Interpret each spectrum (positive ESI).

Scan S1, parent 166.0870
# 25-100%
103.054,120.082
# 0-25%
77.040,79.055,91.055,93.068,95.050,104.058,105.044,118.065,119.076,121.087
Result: [M+H]+ of C9H11NO2; a weak lead is Phenylalanine, NC(Cc1ccccc1)C(=O)O or something close to it. tR 37 s.
Peak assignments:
  120.082 = C8H10N+ (loss of CH2O2)
  103.054 = C8H7+ (loss of CH5NO2)
  95.050 = C6H7O+ (loss of C3H5NO)
  91.055 = C7H7+ (loss of C2H5NO2)
  77.040 = C6H5+ (loss of C3H7NO2)
Ranked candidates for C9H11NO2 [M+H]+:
  Phenylalanine, NC(Cc1ccccc1)C(=O)O, p=0.35
  something else, p=0.65

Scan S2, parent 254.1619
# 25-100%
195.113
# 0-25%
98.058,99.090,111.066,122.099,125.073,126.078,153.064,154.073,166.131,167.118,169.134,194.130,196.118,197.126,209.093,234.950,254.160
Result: [M+H]+ of C11H19N5O2; a weak lead is Verpacamide A, NC(N)=NCCCC1NC(=O)C2CCCN2C1=O or something close to it. Likely class: Carboxylic acids and derivatives. tR 37 s.
Peak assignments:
  254.160 = C11H20N5O2+ precursor
  195.113 = C10H15N2O2+ (loss of CH5N3)
  194.130 = C10H16N3O+ (loss of CH4N2O)
  167.118 = C9H15N2O+ (loss of C2H5N3O)
  154.073 = C5H8N5O+
  125.073 = C6H9N2O+
Ranked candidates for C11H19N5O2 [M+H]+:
  Verpacamide A, NC(N)=NCCCC1NC(=O)C2CCCN2C1=O, p=0.65
  something else, p=0.35

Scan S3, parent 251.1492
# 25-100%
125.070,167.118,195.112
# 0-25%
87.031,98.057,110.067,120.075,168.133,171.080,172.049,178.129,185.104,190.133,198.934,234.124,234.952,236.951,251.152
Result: C12H19N4O2+; most likely C12H18N4O2 as [M+H]+. No structure assigned. Likely class: Carboxylic acids and derivatives. This scan alone may not settle the call. tR 42 s.
Peak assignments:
  251.152 = C12H19N4O2+ precursor
  234.124 = C12H16N3O2+ (loss of NH3)
  195.112 = C10H15N2O2+ (loss of C2H4N2)
  190.133 = C11H16N3+ (loss of CH3NO2)
  185.104 = C7H13N4O2+ (loss of C5H6)
  167.118 = C9H15N2O+ (loss of C3H4N2O)
  125.070 = C6H9N2O+
Ranked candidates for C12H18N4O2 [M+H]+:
  Cyclo(histidyl-leucyl), CC(C)CC1NC(=O)C(Cc2cnc[nH]2)NC1=O, p=0.30
  something else, p=0.70

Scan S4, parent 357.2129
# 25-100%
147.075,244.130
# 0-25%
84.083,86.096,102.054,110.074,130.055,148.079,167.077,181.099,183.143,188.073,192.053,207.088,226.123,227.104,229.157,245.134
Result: C16H29N4O5+; most likely C16H28N4O5 as [M+H]+. No structure assigned. This scan alone may not settle the call. tR 102 s.
Peak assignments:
  244.130 = C10H18N3O4+
  226.123 = C15H16NO+
  181.099 = C9H13N2O2+
  147.075 = C5H11N2O3+
  86.096 = C5H12N+
Ranked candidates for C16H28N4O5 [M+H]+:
  Ile-Pro-Gln, CCC(C)C(N)C(=O)N1CCCC1C(=O)NC(CCC(N)=O)C(=O)O, p=0.09
  Leu-Pro-Gln, CC(C)CC(N)C(=O)N1CCCC1C(=O)NC(CCC(N)=O)C(=O)O, p=0.06
  something else, p=0.85

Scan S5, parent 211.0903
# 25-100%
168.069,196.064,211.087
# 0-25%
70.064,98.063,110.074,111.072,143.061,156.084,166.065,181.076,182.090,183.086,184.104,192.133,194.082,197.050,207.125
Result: C13H11N2O+; most likely C13H10N2O as [M+H]+. No structure assigned. tR 102 s.
Peak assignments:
  211.087 = C13H11N2O+ precursor
  181.076 = C12H9N2+ (loss of CH2O)
  166.065 = C12H8N+ (loss of CH3NO)
  143.061 = C9H7N2+ (loss of C4H4O)

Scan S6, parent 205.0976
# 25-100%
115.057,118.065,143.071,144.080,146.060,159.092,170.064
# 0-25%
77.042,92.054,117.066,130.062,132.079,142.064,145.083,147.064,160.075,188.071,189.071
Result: Likely Tryptophan, NC(Cc1c[nH]c2ccccc12)C(=O)O (C11H12N2O2, [M+H]+). Likely class: Indoles and derivatives. tR 104 s.
Peak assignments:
  188.071 = C11H10NO2+ (loss of NH3)
  160.075 = C10H10NO+ (loss of CH3NO)
  159.092 = C10H11N2+ tryptophan immonium
  146.060 = C9H8NO+ (loss of C2H5NO)
  144.080 = C10H10N+ (loss of CH3NO2)
  142.064 = C10H8N+ (loss of CH5NO2)
  118.065 = C8H8N+ (loss of C3H5NO2)
  117.066 = C4H9N2O2+ (loss of C7H4)
Ranked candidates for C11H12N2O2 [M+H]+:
  Tryptophan, NC(Cc1c[nH]c2ccccc12)C(=O)O, p=0.70
  something else, p=0.30

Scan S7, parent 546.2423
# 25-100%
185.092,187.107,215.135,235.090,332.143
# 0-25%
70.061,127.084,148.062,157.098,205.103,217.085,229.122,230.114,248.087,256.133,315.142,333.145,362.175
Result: C22H36N5O11+; most likely C22H35N5O11 as [M+H]+. No structure assigned. This scan alone may not settle the call. tR 107 s.
Peak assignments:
  256.133 = C16H18NO2+
  248.087 = C8H14N3O6+
  235.090 = C8H15N2O6+
  230.114 = C9H16N3O4+
  229.122 = C15H17O2+
  217.085 = C13H13O3+
  205.103 = C16H13+
  187.107 = C8H15N2O3+
  185.092 = C8H13N2O3+
  157.098 = C7H13N2O2+
Ranked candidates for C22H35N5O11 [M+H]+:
  CC(C)C(NC(=O)C(N)CC(=O)O)C(=O)N1CCCC1C(=O)NC(CO)C(=O)NC(CCC(=O)O)C(=O)O (in silico), p=0.19
  something else, p=0.81

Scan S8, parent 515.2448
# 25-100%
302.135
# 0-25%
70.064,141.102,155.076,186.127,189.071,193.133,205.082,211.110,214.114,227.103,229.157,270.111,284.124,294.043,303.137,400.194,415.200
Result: C21H35N6O9+; most likely C21H34N6O9 as [M+H]+. No structure assigned. Likely class: Carboxylic acids and derivatives. This scan alone may not settle the call. tR 107 s.
Peak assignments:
  284.124 = C12H18N3O5+
  193.133 = C11H17N2O+
  189.071 = C15H9+
  186.127 = C13H16N+
  141.102 = C7H13N2O+
  70.064 = C4H8N+
Ranked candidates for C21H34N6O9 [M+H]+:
  CC(C)C(NC(=O)C(N)CC(N)=O)C(=O)N1CCCC1C(=O)NCC(=O)NC(CCC(=O)O)C(=O)O (in silico), p=0.19
  something else, p=0.81

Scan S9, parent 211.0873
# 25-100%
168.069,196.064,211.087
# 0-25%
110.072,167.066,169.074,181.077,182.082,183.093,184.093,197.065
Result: Likely Pyocyanin, C[n+]1c2ccccc2nc2c([O-])cccc21 (C13H10N2O, [M+H]+). Likely class: Diazanaphthalenes. tR 110 s.
Peak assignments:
  211.087 = C13H11N2O+ precursor
  183.093 = C12H11N2+ (loss of CO)
  181.077 = C12H9N2+ (loss of CH2O)
Ranked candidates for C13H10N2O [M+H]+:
  Pyocyanin, C[n+]1c2ccccc2nc2c([O-])cccc21, p=0.89
  something else, p=0.11

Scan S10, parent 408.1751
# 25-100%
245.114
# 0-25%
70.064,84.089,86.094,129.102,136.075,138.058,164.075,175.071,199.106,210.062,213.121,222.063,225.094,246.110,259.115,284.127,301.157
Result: Ion formula probably C19H26N3O7+. tR 111 s.
Peak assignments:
  301.157 = C17H21N2O3+
  259.115 = C12H19O6+
  213.121 = C10H17N2O3+
  210.062 = C6H12NO7+
  199.106 = C9H15N2O3+
  175.071 = C6H11N2O4+
  136.075 = C8H10NO+
  129.102 = C6H13N2O+
  70.064 = C4H8N+
Ranked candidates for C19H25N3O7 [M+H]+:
  Tyr-Pro-Glu, NC(Cc1ccc(O)cc1)C(=O)N1CCCC1C(=O)NC(CCC(=O)O)C(=O)O, p=0.22
  COC(=O)CC(NC(=O)C1CCCN1C(=O)C(N)Cc1ccc(O)cc1)C(=O)O (in silico), p=0.03
  something else, p=0.75

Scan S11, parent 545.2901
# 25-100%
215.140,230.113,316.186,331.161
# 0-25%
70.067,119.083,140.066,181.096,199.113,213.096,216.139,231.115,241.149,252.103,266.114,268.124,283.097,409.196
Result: C23H41N6O9+; most likely C23H40N6O9 as [M+H]+. No structure assigned. This scan alone may not settle the call. tR 114 s.
Peak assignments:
  268.124 = C7H18N5O6+
  266.114 = C12H16N3O4+
  252.103 = C16H14NO2+
  241.149 = C7H21N4O5+
  230.113 = C9H16N3O4+
  216.139 = C14H18NO+
  215.140 = C10H19N2O3+
  119.083 = C4H11N2O2+
Ranked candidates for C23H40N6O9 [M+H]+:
  CC(C)C(NC(=O)C1CCCN1C(=O)C(NC(=O)C(CCC(N)=O)NC(=O)C(N)C(C)O)C(C)O)C(=O)O (in silico), p=0.14
  something else, p=0.86

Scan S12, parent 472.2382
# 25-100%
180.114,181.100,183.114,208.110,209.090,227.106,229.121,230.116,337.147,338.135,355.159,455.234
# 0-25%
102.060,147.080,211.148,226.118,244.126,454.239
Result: C20H34N5O8+; most likely C20H33N5O8 as [M+H]+. No structure assigned. This scan alone may not settle the call. tR 115 s.
Peak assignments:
  355.159 = C15H23N4O6+
  338.135 = C15H20N3O6+
  244.126 = C5H18N5O6+
  227.106 = C15H15O2+
  226.118 = C10H16N3O3+
  211.148 = C16H19+
  183.114 = C9H15N2O2+
  181.100 = C14H13+
  180.114 = C9H14N3O+
  147.080 = C10H11O+

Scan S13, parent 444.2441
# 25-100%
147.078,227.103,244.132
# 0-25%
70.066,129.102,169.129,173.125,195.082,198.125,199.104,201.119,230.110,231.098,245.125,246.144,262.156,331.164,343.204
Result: C19H34N5O7+; most likely C19H33N5O7 as [M+H]+. No structure assigned. This scan alone may not settle the call. tR 117 s.
Peak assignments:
  262.156 = C14H20N3O2+
  246.144 = C10H20N3O4+
  245.125 = C9H17N4O4+
  244.132 = C15H18NO2+
  231.098 = C9H15N2O5+
  227.103 = C10H15N2O4+
  199.104 = C4H15N4O5+
  195.082 = C14H11O+
  129.102 = C6H13N2O+
  70.066 = C4H8N+

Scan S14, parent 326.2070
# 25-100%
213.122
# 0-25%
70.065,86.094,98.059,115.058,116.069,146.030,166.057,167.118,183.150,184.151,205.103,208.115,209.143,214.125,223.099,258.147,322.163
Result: C16H28N3O4+; most likely C16H27N3O4 as [M+H]+. No structure assigned. tR 118 s.
Peak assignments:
  223.099 = C12H15O4+
  213.122 = C10H17N2O3+
  208.115 = C15H14N+
  183.150 = C10H19N2O+
  167.118 = C9H15N2O+
  116.069 = C5H10NO2+
  98.059 = C5H8NO+
  70.065 = C4H8N+
Ranked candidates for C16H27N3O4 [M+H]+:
  Ile-Pro-Pro, CCC(C)C(N)C(=O)N1CCCC1C(=O)N1CCCC1C(=O)O, p=0.35
  Leu-Pro-Pro, CC(C)CC(N)C(=O)N1CCCC1C(=O)N1CCCC1C(=O)O, p=0.34
  something else, p=0.31

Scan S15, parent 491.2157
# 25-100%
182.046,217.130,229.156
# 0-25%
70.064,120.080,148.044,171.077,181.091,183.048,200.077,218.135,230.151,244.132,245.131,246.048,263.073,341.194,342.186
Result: C20H35N4O8S+; most likely C20H34N4O8S as [M+H]+. No structure assigned. Likely class: Polypeptides. This scan alone may not settle the call. tR 119 s.
Peak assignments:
  244.132 = C15H18NO2+
  217.130 = C8H17N4O3+
  200.077 = C5H14NO7+
  182.046 = C8H8NO4+
  181.091 = C7H17O3S+
  171.077 = C7H11N2O3+
  148.044 = C5H10NO2S+
  120.080 = C8H10N+
  70.064 = C4H8N+

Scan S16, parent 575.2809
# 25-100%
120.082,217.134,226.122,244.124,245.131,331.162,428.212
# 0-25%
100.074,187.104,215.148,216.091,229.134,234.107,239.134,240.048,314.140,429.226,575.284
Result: [M+H]+ of C27H38N6O8; a weak lead is NC(=O)CCC(NC(=O)C1CCCN1C(=O)C1CCCN1C(=O)C(N)Cc1ccccc1)C(=O)NC(CO)C(=O)O or something close to it. Likely class: Polypeptides. This scan alone may not settle the call. tR 119 s.
Peak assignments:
  575.284 = C27H39N6O8+ precursor
  244.124 = C5H18N5O6+
  239.134 = C7H19N4O5+
  234.107 = C8H16N3O5+
  229.134 = C14H17N2O+
  226.122 = C15H16NO+
  217.134 = C13H17N2O+
  215.148 = C9H19N4O2+
  120.082 = C8H10N+
Ranked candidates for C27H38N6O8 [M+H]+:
  NC(=O)CCC(NC(=O)C1CCCN1C(=O)C1CCCN1C(=O)C(N)Cc1ccccc1)C(=O)NC(CO)C(=O)O, p=0.67
  something else, p=0.33

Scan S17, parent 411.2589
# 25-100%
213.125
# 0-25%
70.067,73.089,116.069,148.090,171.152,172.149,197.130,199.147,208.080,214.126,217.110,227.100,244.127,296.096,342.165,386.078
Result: [M+H]+ of C20H34N4O5; a weak lead is CC(C)C(N)C(=O)NC(C(=O)N1CCCC1C(=O)N1CCCC1C(=O)O)C(C)C or something close to it. Likely class: Polypeptides. This scan alone may not settle the call. tR 120 s.
Peak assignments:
  213.125 = C10H17N2O3+
  199.147 = C15H19+
Ranked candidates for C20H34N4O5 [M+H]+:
  CC(C)C(N)C(=O)NC(C(=O)N1CCCC1C(=O)N1CCCC1C(=O)O)C(C)C, p=0.56
  something else, p=0.44

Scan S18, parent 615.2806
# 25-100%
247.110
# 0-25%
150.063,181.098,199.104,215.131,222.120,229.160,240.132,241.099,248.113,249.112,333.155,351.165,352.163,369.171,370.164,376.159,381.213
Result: C26H43N6O9S+; most likely C26H42N6O9S as [M+H]+. No structure assigned. Likely class: Polypeptides. This scan alone may not settle the call. tR 123 s.
Peak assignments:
  222.120 = C6H16N5O4+
  199.104 = C4H15N4O5+
  181.098 = C9H13N2O2+
Ranked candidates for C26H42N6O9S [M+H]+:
  CSCCC(NC(=O)C1CCCN1C(=O)C(CCC(=O)O)NC(=O)C(CCCCN)NC(=O)C1CCC(=O)N1)C(=O)O (in silico), p=0.19
  something else, p=0.81

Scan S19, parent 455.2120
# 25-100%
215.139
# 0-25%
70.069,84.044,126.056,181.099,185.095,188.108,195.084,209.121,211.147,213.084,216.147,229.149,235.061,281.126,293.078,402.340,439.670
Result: C20H31N4O8+; most likely C20H30N4O8 as [M+H]+. No structure assigned. This scan alone may not settle the call. tR 125 s.
Peak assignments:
  215.139 = C10H19N2O3+
  213.084 = C4H13N4O6+
  188.108 = C12H14NO+
  185.095 = C13H13O+
  181.099 = C9H13N2O2+
  126.056 = C6H8NO2+
  84.044 = C4H6NO+
Ranked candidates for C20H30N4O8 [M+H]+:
  CC(C)C(NC(=O)C1CCCN1C(=O)C(CCC(=O)O)NC(=O)C1CCC(=O)N1)C(=O)O (in silico), p=0.13
  something else, p=0.87

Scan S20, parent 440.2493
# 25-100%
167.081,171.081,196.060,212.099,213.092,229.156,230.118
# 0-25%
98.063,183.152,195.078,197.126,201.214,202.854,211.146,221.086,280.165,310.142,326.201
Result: C20H34N5O6+; most likely C20H33N5O6 as [M+H]+. No structure assigned. This scan alone may not settle the call. tR 125 s.
Peak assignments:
  280.165 = C14H22N3O3+
  230.118 = C14H16NO2+
  221.086 = C6H13N4O5+
  213.092 = C14H13O2+
  197.126 = C5H17N4O4+
  195.078 = C9H11N2O3+
  171.081 = C12H11O+
  167.081 = C8H11N2O2+
Ranked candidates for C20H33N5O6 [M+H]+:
  CCC(C)C(N)C(=O)N1CCCC1C(=O)NC(CC(N)=O)C(=O)N1CCCC1C(=O)O (in silico), p=0.05
  CC(C)CC(N)C(=O)N1CCCC1C(=O)NC(CC(N)=O)C(=O)N1CCCC1C(=O)O (in silico), p=0.05
  something else, p=0.90

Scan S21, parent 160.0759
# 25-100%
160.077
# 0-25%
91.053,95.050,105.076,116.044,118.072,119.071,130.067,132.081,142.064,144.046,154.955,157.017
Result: C10H10NO+; most likely C10H9NO as [M+H]+. No structure assigned. tR 125 s.
Peak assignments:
  160.077 = C10H10NO+ precursor
  144.046 = C9H6NO+ (loss of CH4)
  142.064 = C10H8N+ (loss of H2O)
  132.081 = C9H10N+ (loss of CO)
  130.067 = C9H8N+ (loss of CH2O)
  95.050 = C6H7O+ (loss of C4H3N)
  91.053 = C7H7+ (loss of C3H3NO)
Ranked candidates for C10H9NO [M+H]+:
  8-Hydroxyquinaldine, Cc1ccc2cccc(O)c2n1, p=0.32
  quinolin-4-ylmethanol, OCc1ccnc2ccccc12, p=0.05
  6-methylquinolizin-4-one, Cc1cccc2cccc(=O)n12, p=0.03
  something else, p=0.60

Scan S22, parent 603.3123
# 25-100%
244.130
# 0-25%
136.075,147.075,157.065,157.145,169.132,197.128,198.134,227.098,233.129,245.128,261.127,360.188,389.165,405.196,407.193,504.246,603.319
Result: [M+H]+ of C29H42N6O8; probably CC(C)C(N)C(=O)N1CCCC1C(=O)NC(Cc1ccc(O)cc1)C(=O)N1CCCC1C(=O)NC(CCC(N)=O)C(=O)O or a near isomer. Likely class: Polypeptides. tR 125 s.
Peak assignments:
  603.319 = C29H43N6O8+ precursor
  504.246 = C24H34N5O7+ (loss of C5H9NO)
  261.127 = C19H17O+
  245.128 = C14H17N2O2+
  244.130 = C10H18N3O4+
  233.129 = C13H17N2O2+
  227.098 = C5H15N4O6+
  197.128 = C10H17N2O2+
  136.075 = C8H10NO+
Ranked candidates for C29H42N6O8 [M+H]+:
  CC(C)C(N)C(=O)N1CCCC1C(=O)NC(Cc1ccc(O)cc1)C(=O)N1CCCC1C(=O)NC(CCC(N)=O)C(=O)O, p=0.75
  something else, p=0.25

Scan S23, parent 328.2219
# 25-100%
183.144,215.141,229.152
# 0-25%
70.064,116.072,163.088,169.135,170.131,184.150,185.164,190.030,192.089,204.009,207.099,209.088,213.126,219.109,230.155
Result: C16H30N3O4+; most likely C16H29N3O4 as [M+H]+. No structure assigned. tR 131 s.
Peak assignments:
  229.152 = C11H21N2O3+ (loss of C5H9NO)
  213.126 = C15H17O+
  185.164 = C10H21N2O+
  169.135 = C9H17N2O+
  163.088 = C9H11N2O+
  116.072 = C5H10NO2+
  70.064 = C4H8N+
Ranked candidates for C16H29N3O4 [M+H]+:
  Diprotin B, CC(C)CC(NC(=O)C1CCCN1C(=O)C(N)C(C)C)C(=O)O, p=0.22
  CCC(C)C(NC(=O)C1CCCN1C(=O)C(N)C(C)C)C(=O)O, p=0.18
  Ile-Pro-Val, CCC(C)C(N)C(=O)N1CCCC1C(=O)NC(C(=O)O)C(C)C, p=0.08
  something else, p=0.52

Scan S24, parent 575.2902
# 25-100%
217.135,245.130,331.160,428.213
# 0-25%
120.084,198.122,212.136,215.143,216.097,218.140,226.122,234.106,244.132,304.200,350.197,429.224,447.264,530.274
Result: Ion formula probably C27H39N6O8+. This scan alone may not settle the call. tR 136 s.
Peak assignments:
  447.264 = C23H35N4O5+
  429.224 = C21H29N6O4+
  234.106 = C8H16N3O5+
  226.122 = C15H16NO+
  217.135 = C13H17N2O+
  216.097 = C8H14N3O4+
  215.143 = C15H19O+
  212.136 = C5H18N5O4+
Ranked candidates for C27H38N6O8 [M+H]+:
  NC(=O)CCC(NC(=O)C1CCCN1C(=O)C1CCCN1C(=O)C(N)Cc1ccccc1)C(=O)NC(CO)C(=O)O, p=0.41
  something else, p=0.59

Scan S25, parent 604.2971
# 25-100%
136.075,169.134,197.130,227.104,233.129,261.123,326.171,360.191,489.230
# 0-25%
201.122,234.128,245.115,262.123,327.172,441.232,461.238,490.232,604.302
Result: [M+H]+ of C29H41N5O9; probably beta-casochemotide-1, CC(C)C(NC(=O)C1CCCN1C(=O)C(N)Cc1ccc(O)cc1)C(=O)NC(CCC(=O)O)C(=O)N1CCCC1C(=O)O or a near isomer. Likely class: Polypeptides. tR 137 s.
Peak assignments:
  604.302 = C29H42N5O9+ precursor
  489.230 = C24H33N4O7+
  262.123 = C18H16NO+
  261.123 = C14H17N2O3+
  234.128 = C17H16N+
  233.129 = C13H17N2O2+
  227.104 = C10H15N2O4+
  201.122 = C9H17N2O3+
  197.130 = C10H17N2O2+
  169.134 = C9H17N2O+
  136.075 = C8H10NO+
Ranked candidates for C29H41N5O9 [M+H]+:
  beta-casochemotide-1, CC(C)C(NC(=O)C1CCCN1C(=O)C(N)Cc1ccc(O)cc1)C(=O)NC(CCC(=O)O)C(=O)N1CCCC1C(=O)O, p=0.73
  something else, p=0.27

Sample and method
Sample origin: Pseudomonas aeruginosa
Mass spectrometer: microTOF LC
Run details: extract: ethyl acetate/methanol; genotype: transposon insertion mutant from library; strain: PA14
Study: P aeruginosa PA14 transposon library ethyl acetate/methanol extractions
